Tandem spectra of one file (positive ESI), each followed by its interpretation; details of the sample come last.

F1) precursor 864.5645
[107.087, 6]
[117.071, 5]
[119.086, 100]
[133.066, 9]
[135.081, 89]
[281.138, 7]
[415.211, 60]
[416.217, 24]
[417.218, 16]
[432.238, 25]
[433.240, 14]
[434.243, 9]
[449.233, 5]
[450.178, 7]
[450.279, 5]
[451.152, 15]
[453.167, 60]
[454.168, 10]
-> By mass alone: 135.081 C9H11O+, 119.086 C9H11+, 117.071 C9H9+. No formula scored well. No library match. Observed at 0.7 min.

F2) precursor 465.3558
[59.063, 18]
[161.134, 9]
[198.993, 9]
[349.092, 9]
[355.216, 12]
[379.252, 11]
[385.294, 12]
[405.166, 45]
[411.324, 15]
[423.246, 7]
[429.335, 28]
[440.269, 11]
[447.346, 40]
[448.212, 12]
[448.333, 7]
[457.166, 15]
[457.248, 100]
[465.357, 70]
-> Best ion formula, uncertain: C28H49O5+. Observed at 1.0 min.

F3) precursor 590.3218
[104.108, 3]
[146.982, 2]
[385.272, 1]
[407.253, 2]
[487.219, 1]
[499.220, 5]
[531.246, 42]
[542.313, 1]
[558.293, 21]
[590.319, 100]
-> Best ion formula, uncertain: C30H50NNaO7P+. Observed at 1.2 min.
Assigned peaks: 104.108 C5H14NO+; 146.982 C2H5NaO4P+; 531.246 C27H41NaO7P+ (loss of C3H9N); 558.293 C29H46NNaO6P+ (loss of CH4O); 590.319 C30H50NNaO7P+ precursor

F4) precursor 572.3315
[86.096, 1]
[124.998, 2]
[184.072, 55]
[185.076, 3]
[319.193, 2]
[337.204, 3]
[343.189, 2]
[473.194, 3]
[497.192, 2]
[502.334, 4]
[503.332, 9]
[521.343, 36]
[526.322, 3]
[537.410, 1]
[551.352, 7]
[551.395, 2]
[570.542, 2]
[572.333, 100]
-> Best ion formula, uncertain: C29H51NO8P+. Observed at 1.3 min.
Assigned peaks: 184.072 C9H12O4+•; 572.333 C29H51NO8P+ precursor

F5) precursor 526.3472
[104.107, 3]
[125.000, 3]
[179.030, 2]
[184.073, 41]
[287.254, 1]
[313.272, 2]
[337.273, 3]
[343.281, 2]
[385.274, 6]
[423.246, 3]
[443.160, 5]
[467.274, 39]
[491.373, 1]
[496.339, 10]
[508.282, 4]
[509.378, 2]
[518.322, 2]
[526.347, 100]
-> Mass differences fit CH2O to 496.339, C3H9N to 467.274. By mass alone: 104.107 C5H14NO+. No formula scored well. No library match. Observed at 1.5 min.

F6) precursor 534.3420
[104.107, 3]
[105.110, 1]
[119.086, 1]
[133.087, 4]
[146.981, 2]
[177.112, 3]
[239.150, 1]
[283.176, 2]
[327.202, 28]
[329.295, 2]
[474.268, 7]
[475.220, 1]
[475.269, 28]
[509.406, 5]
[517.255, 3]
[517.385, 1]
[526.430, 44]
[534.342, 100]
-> Mass differences fit C3H9N to 475.269. By mass alone: 133.087 C6H13O3+, 104.107 C5H14NO+. No formula scored well. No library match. Observed at 2.0 min.

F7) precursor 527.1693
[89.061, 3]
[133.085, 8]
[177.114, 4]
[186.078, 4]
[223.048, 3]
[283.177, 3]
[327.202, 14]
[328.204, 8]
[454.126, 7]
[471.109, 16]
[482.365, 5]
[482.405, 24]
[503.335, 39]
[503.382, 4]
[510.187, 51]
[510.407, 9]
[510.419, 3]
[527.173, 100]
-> Mass differences fit C4H8 to 471.109. By mass alone: 89.061 C4H9O2+. No formula scored well. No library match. Observed at 2.2 min.

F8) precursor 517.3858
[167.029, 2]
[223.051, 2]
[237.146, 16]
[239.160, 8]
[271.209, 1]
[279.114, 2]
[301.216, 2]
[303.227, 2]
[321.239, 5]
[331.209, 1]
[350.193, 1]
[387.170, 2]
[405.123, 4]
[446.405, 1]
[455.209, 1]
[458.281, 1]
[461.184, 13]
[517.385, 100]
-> Best ion formula, uncertain: C30H54NaO5+. Observed at 2.3 min.

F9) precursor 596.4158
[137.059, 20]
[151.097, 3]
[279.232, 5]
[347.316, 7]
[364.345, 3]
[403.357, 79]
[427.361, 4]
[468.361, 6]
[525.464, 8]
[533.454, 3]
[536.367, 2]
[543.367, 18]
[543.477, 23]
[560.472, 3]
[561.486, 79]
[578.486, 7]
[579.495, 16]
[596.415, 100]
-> C33H58NO8+; most likely C33H54O8 as [M+NH4]+. No structure assigned. Observed at 2.8 min.

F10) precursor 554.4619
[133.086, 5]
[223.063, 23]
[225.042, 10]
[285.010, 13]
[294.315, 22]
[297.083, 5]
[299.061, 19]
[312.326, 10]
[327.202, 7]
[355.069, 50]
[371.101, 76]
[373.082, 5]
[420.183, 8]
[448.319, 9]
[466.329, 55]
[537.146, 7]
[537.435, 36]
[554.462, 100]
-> Best ion formula, uncertain: C29H64NO8+. This spectrum alone may not be enough to confirm it. Observed at 2.9 min.

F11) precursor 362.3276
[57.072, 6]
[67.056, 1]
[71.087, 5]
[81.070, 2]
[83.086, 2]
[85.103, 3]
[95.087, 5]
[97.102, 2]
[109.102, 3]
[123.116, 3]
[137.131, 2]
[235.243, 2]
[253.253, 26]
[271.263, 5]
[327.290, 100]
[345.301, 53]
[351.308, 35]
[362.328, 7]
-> Probably MG 17:0, C20H40O4, as [M+NH4]+. Observed at 3.2 min.
Assigned peaks: 95.087 C7H11+; 253.253 C17H33O+; 271.263 C17H35O2+ (loss of C3H9NO2); 327.290 C20H39O3+ (loss of H2O + NH3); 345.301 C20H41O4+ (loss of NH3); 362.328 C20H44NO4+ precursor

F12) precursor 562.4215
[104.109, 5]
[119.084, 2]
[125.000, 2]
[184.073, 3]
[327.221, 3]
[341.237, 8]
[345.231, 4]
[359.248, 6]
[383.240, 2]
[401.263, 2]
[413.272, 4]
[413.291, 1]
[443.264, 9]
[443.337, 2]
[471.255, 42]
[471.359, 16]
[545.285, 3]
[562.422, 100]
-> Best ion formula, uncertain: C30H61NO6P+. Observed at 3.2 min.

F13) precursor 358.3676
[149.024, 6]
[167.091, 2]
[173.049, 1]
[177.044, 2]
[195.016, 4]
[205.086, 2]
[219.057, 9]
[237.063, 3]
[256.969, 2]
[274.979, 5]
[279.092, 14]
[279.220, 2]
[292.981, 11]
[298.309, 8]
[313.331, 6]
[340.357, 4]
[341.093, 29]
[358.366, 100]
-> Best ion formula, uncertain: C22H48NO2+. Observed at 3.8 min.

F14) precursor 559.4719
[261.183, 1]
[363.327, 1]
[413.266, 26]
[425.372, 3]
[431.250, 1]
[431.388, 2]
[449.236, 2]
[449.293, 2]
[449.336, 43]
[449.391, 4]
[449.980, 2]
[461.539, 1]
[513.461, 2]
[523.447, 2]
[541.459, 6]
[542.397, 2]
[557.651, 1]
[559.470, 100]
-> Best ion formula, uncertain: C36H63O4+. Another ion of the same compound would help confirm this. Observed at 4.0 min.

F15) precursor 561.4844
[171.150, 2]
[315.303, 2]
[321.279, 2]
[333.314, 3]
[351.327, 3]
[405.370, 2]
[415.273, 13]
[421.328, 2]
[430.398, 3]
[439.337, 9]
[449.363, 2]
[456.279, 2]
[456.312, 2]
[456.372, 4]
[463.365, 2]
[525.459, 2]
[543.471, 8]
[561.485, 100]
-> By mass alone: 171.150 C9H19N2O+. No formula scored well. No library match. Observed at 4.1 min.

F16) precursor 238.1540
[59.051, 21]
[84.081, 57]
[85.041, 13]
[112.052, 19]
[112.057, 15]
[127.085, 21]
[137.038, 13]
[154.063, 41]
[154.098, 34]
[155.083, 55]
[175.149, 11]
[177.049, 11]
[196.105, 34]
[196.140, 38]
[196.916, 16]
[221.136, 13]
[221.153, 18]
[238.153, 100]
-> By mass alone: 84.081 C5H10N+. No formula scored well. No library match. Observed at 4.4 min.

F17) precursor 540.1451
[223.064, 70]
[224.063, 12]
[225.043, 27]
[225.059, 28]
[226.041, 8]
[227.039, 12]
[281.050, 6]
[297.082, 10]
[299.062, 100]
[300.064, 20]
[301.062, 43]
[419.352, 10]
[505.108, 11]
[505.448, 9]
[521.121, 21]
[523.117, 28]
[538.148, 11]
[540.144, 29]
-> Likely siloxane background ion. Observed at 4.5 min.

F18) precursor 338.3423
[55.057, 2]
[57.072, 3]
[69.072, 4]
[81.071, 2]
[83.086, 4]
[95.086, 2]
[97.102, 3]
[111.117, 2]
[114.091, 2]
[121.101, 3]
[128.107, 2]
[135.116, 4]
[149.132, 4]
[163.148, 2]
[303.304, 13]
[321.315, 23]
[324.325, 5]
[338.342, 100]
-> A weak lead: FA 22:1 amide, C22H43NO, [M+H]+. Observed at 4.5 min.
Assigned peaks: 83.086 C6H11+; 95.086 C7H11+; 97.102 C7H13+; 111.117 C8H15+; 114.091 C6H12NO+; 121.101 C9H13+; 128.107 C7H14NO+; 135.116 C10H15+; 149.132 C11H17+; 163.148 C12H19+; 303.304 C22H39+ (loss of H2O + NH3); 321.315 C22H41O+ (loss of NH3); 324.325 C21H42NO+ (loss of CH2); 338.342 C22H44NO+ precursor

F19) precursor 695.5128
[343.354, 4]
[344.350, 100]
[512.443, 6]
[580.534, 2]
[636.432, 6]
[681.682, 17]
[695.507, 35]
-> Best ion formula, uncertain: C37H73N2NaO6P+. Another ion of the same compound would help confirm this. Observed at 4.6 min.

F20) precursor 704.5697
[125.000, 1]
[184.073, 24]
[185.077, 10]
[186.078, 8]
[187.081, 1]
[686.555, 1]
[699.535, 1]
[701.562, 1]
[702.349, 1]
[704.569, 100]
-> Best ion formula, uncertain: C38H79N3O6P+. Another ion of the same compound would help confirm this. Observed at 5.3 min.
Assigned peaks: 184.073 C5H15NO4P+; 186.078 C11H10N2O+•; 704.569 C38H79N3O6P+ precursor

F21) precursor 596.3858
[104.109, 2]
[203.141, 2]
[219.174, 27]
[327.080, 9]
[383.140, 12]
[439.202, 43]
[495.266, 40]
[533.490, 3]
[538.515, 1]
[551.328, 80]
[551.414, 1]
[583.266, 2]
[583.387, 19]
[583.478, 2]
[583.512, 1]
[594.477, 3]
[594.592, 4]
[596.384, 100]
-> Mass differences fit C2H7N to 551.328. Formula candidates: C36H55NO4P+ (score 0.11, explains 63%). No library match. Observed at 5.7 min.

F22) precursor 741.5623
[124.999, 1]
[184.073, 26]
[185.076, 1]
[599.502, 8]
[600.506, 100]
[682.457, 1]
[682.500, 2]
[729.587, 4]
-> Best ion formula, uncertain: C42H79NO7P+. The selected precursor is its M+1 isotope peak. Observed at 6.1 min.

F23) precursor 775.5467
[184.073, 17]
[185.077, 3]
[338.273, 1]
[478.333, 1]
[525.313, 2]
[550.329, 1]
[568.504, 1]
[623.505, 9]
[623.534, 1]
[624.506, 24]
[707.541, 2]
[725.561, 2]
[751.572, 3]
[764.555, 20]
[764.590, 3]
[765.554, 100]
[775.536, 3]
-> Best ion formula, uncertain: C42H80O10P+. Another ion of the same compound would help confirm this. Some main peaks are unassigned, so the spectrum may be mixed. Observed at 6.1 min.

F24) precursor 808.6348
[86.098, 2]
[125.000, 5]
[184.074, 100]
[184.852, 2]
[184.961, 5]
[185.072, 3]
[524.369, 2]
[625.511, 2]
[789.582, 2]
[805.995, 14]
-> A weak lead: SM 42:5;O2, C47H87N2O6P, [M+H]+. The selected precursor is its M+1 isotope peak. Observed at 6.5 min.

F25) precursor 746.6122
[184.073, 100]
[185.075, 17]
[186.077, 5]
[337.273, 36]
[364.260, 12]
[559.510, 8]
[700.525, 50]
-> C41H85N3O6P+; most likely C41H81N2O6P as [M+NH4]+. No structure assigned. Observed at 6.8 min.

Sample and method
Study design: Mouse dams were fed control, Mediterranean or Western high-fat diets, with or without bisphenol A, before and during pregnancy and lactation. Offspring were weaned onto control diet and their plasma was profiled by untargeted LC-MS at 10 months. The study asks whether prenatal diet affects metabolic programming.
Preparation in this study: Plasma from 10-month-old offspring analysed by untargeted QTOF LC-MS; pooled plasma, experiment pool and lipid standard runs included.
Sample: run type: pooled QC
Title: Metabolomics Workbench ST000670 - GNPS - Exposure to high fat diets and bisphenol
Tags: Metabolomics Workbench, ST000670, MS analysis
